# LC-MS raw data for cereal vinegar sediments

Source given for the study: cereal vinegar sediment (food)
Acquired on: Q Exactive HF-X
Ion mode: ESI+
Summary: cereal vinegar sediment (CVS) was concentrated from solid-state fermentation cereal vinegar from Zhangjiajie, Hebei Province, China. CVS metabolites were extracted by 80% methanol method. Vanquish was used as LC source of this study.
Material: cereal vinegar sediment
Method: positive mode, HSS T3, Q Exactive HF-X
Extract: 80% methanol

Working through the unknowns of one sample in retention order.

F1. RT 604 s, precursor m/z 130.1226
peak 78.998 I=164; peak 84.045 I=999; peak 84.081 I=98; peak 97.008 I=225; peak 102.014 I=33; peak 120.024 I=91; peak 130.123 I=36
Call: Ion formula probably C7H16NO+. This spectrum alone may not be enough to confirm it. Some main peaks are unassigned, so the spectrum may be mixed.

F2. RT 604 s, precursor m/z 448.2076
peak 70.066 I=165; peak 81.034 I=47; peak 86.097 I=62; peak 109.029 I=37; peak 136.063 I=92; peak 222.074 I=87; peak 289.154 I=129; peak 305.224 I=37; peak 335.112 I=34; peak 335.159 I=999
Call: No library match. No confident formula. Fragments with one fitting formula: 136.063 C5H6N5+, 86.097 C5H12N+.

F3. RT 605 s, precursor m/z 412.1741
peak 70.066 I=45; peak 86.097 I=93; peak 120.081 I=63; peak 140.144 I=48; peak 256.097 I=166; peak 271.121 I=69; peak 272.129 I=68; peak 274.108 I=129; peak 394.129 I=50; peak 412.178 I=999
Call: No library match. No confident formula. Fragments with one fitting formula: 140.144 C9H18N+, 120.081 C8H10N+, 86.097 C5H12N+. Commonly read as 120.081 (phenylalanine immonium), 86.097 (leucine or isoleucine immonium), though other structures fit.

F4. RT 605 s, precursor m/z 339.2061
peak 81.034 I=56 <C5H5O+>; peak 162.116 I=249 <C10H14N2+•>; peak 164.107 I=95 <C10H14NO+>; peak 177.055 I=89; peak 230.119 I=471 <C14H16NO2+>; peak 244.134 I=158 <C15H18NO2+>; peak 298.182 I=63 <C19H24NO2+>; peak 317.118 I=142; peak 322.180 I=111; peak 339.209 I=999 <C21H27N2O2+ (precursor)>
Call: Ion formula probably C21H27N2O2+. (p = 0.84)

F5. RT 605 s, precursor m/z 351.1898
peak 86.097 I=213 <C5H12N+>; peak 120.081 I=455 <C8H10N+>; peak 142.050 I=999 <C6H8NO3+>; peak 158.118 I=670 <C8H16NO2+>; peak 164.108 I=205 <C10H14NO+>; peak 166.087 I=308 <C9H12NO2+>; peak 176.108 I=428 <C11H14NO+>; peak 194.118 I=208 <C11H16NO2+>; peak 305.152 I=414 <C16H21N2O4+>; peak 334.167 I=227 <C18H24NO5+>
Call: C18H27N2O5+; most likely C18H26N2O5 as [M+H]+. No structure assigned. (p = 0.72)

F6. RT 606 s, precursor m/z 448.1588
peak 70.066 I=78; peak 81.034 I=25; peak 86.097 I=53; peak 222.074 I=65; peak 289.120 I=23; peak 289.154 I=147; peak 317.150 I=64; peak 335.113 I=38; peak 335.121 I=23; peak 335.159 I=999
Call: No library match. No confident formula. Fragments with one fitting formula: 86.097 C5H12N+, 70.066 C4H8N+.

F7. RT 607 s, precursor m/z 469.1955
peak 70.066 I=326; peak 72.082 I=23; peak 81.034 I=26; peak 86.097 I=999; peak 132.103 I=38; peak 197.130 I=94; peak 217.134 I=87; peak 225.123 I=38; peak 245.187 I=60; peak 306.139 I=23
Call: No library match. No confident formula. Fragments with one fitting formula: 86.097 C5H12N+, 70.066 C4H8N+. Commonly read as 86.097 (leucine or isoleucine immonium), 70.066 (proline immonium), though other structures fit.

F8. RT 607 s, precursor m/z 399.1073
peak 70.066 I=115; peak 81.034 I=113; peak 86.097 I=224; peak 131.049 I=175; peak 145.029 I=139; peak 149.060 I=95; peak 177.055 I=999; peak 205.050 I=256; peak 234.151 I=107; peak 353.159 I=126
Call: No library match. No confident formula. Fragments with one fitting formula: 131.049 C9H7O+, 86.097 C5H12N+, 81.034 C5H5O+, 70.066 C4H8N+. Commonly read as 86.097 (leucine or isoleucine immonium), though other structures fit.
